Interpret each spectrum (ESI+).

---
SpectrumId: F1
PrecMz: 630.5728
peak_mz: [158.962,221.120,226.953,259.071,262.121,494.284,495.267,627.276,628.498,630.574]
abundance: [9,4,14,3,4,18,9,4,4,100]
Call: Ion formula probably C39H77NNaO3+. A better scan would help confirm this. Retention time: 11.1 min.

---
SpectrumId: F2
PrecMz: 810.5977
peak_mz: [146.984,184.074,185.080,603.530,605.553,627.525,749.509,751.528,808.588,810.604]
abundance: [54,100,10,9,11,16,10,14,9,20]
assignment: ["C4H4O4P+",null,null,"C39H71O4+",null,null,null,"C43H76O8P+ loss of C3H9N",null,"C46H85NO8P+ precursor"]
Call: Likely the lipid PC 38:4 (C46H84NO8P, [M+H]+). Confidence 0.76. Retention time: 11.2 min.

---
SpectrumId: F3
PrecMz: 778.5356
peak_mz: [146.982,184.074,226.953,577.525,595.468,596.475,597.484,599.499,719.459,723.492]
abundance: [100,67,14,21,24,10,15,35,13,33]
assignment: ["C2H5NaO4P+",null,null,null,null,null,null,null,"C39H69NaO8P+ loss of C3H9N",null]
Call: Ion formula probably C42H78NNaO8P+. Confidence 0.59. Retention time: 12.3 min.

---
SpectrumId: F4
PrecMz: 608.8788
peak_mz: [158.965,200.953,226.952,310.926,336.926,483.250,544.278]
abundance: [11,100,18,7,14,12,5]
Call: Likely inorganic or metal-containing ion. Confidence 0.80. Retention time: 12.3 min.

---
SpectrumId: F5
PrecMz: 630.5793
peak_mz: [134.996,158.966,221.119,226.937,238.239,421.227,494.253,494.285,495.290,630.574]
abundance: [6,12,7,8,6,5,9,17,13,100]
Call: Ion formula probably C39H77NNaO3+. A better scan would help confirm this. Retention time: 11.0 min.

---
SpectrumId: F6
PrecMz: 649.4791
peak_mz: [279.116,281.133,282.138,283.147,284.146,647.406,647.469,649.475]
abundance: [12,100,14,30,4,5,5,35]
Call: Tentative formulas, best first: C34H69N2O7S+ (score 0.11, explains 83%). Retention time: 10.5 min.

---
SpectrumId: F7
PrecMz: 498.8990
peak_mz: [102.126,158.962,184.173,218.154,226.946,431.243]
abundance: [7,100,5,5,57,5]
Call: Likely inorganic or metal-containing ion. A better scan would help confirm this. Confidence 0.78. Retention time: 11.8 min.

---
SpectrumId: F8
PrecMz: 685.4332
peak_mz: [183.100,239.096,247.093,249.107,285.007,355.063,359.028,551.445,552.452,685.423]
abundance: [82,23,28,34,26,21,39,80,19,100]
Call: Likely siloxane background ion. A better scan would help confirm this. Confidence 0.93. Retention time: 10.4 min.

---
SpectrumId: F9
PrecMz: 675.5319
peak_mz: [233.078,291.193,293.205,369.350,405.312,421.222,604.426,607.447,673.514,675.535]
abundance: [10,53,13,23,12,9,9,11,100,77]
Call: Tentative formulas, best first: C37H75N2O6S+ (score 0.10, explains 67%). Retention time: 10.3 min.

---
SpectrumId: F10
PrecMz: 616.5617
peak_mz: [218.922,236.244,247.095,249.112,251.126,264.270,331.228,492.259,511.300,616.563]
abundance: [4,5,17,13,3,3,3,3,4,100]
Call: Ion formula probably C40H74NO3+. A better scan would help confirm this. Retention time: 10.6 min.

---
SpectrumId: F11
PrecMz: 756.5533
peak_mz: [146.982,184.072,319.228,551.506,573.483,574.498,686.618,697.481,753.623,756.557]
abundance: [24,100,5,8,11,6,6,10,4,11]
assignment: [null,"C5H15NO4P+",null,null,"C37H65O4+",null,null,"C39H70O8P+ loss of C3H9N",null,"C42H79NO8P+ precursor"]
Call: Ion C42H79NO8P+, likely [M+H]+ of C42H78NO8P; structure open. Likely class: Glycerophospholipids. A better scan would help confirm this. Confidence 0.85. Retention time: 10.8 min.

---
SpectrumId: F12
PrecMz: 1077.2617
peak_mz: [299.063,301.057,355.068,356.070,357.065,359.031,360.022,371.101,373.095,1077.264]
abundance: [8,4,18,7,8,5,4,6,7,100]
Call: Likely siloxane background ion. Confidence 0.95. Retention time: 10.9 min.

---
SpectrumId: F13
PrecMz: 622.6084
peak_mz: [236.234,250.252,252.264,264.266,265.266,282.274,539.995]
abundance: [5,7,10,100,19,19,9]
assignment: [null,"C17H32N+",null,"C18H34N+",null,null,null]
Call: Ion C40H80NO3+, likely [M+H]+ of C40H79NO3; structure open. Likely class: Sphingolipids. A better scan would help confirm this. Confidence 0.93. Retention time: 11.6 min.

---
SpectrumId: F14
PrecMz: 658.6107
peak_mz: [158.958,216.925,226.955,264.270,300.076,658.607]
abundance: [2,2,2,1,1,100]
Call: Ion formula probably C43H80NO3+. A better scan would help confirm this. Retention time: 12.1 min.

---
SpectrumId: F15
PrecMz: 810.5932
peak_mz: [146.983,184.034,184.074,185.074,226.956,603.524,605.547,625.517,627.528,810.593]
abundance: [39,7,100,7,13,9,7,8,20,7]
assignment: ["C4H4O4P+",null,null,null,null,null,"C39H73O4+",null,null,"C46H85NO8P+ precursor"]
Call: Likely the lipid PC 38:4 (C46H84NO8P, [M+H]+). A better scan would help confirm this. Confidence 0.71. Retention time: 12.1 min.

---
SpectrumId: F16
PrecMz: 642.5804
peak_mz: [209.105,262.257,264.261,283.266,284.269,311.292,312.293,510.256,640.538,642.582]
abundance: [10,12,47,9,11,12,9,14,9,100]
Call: Ion formula probably C42H76NO3+. Retention time: 10.8 min.

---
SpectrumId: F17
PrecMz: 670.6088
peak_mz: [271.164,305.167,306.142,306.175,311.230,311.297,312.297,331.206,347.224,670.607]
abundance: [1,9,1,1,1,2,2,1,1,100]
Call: Ion formula probably C44H80NO3+. A better scan would help confirm this. Retention time: 11.5 min.

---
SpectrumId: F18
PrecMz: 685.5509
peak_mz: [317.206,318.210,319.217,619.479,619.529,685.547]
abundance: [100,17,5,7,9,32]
assignment: ["C18H30NaO3+",null,null,null,null,"C45H74NaO3+ precursor"]
Call: Tentatively CCCc1oc(CCCCCCCCC(=O)OC2CCC3(C)C(=CCC4C3CCC3(C)C(C(C)CCCC(C)C)CCC43)C2)c(C)c1C or a related isomer (C45H74O3, [M+Na]+). Confidence 0.50. Retention time: 11.0 min.

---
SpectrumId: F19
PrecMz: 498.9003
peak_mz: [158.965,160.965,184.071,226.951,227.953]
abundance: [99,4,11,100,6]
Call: Likely inorganic or metal-containing ion. Confidence 0.80. Retention time: 12.3 min.

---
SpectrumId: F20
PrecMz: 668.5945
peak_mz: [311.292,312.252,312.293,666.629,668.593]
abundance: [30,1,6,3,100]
assignment: ["C20H39O2+","C18H34NO3+",null,null,"C44H78NO3+ precursor"]
Call: Ion formula probably C44H78NO3+. A better scan would help confirm this. Confidence 0.71. Retention time: 10.7 min.

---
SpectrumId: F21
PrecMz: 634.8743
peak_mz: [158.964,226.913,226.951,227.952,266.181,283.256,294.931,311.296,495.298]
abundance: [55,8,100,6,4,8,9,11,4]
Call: Likely inorganic or metal-containing ion. Confidence 0.80. Retention time: 11.8 min.

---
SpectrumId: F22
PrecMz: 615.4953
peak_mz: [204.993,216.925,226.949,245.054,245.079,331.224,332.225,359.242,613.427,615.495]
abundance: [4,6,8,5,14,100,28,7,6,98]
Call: Ion formula probably C37H68NaO5+. Retention time: 10.2 min.

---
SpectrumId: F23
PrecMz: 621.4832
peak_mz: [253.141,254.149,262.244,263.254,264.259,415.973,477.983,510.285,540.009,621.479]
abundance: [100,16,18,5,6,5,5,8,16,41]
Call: Tentatively CC(C)CCCC(C)C1CCC2C3CC=C4CC(OC(=O)CCCCCCCCCCC(=O)O)CCC4(C)C3CCC12C or a related isomer (C39H66O4, [M+Na]+). Likely class: Steroids and steroid derivatives. Confidence 0.50. Retention time: 10.7 min.
Possible structures for C39H66O4 [M+Na]+ (probability): CC(C)CCCC(C)C1CCC2C3CC=C4CC(OC(=O)CCCCCCCCCCC(=O)O)CCC4(C)C3CCC12C (34%) | CCOC(=O)CCCCCCCCC(=O)OC1CCC2(C)C(=CCC3C2CCC2(C)C(C(C)CCCC(C)C)CCC32)C1 (23%) | other (43%)

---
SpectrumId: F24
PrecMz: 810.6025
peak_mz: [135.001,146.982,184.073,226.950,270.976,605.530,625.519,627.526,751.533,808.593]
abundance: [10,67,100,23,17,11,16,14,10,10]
assignment: [null,null,"C5H15NO4P+",null,null,null,null,null,null,null]
Call: Likely the lipid PC 38:4 (C46H84NO8P, [M+H]+). Confidence 0.76. Retention time: 12.0 min.

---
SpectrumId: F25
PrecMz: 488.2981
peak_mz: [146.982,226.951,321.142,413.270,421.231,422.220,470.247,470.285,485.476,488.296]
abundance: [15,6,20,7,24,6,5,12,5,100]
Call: Composition C26H43NNaO6+; not identified further. A better scan would help confirm this. Retention time: 11.0 min.

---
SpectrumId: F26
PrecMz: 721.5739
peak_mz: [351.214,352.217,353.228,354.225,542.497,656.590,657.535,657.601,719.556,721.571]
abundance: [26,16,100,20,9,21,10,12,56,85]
assignment: ["C20H31O5+","C27H28+•","C20H33O5+",null,null,null,null,null,null,"C47H77O5+ precursor"]
Call: Ion formula probably C47H77O5+. Confidence 0.83. Retention time: 11.1 min.

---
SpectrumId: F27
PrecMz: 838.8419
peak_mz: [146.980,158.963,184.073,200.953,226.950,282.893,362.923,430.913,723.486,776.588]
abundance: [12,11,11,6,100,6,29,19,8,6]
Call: Reads as salt cluster ion (C12H8O20F6Na11+). A better scan would help confirm this. Confidence 0.85. Retention time: 12.3 min.

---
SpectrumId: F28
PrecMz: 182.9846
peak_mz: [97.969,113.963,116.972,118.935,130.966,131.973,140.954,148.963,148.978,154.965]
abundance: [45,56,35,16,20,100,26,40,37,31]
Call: Likely inorganic or metal-containing ion. Confidence 0.80. Retention time: 12.6 min.

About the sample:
Source given for the study: animalia
Mass spectrometer: maXis
Preparation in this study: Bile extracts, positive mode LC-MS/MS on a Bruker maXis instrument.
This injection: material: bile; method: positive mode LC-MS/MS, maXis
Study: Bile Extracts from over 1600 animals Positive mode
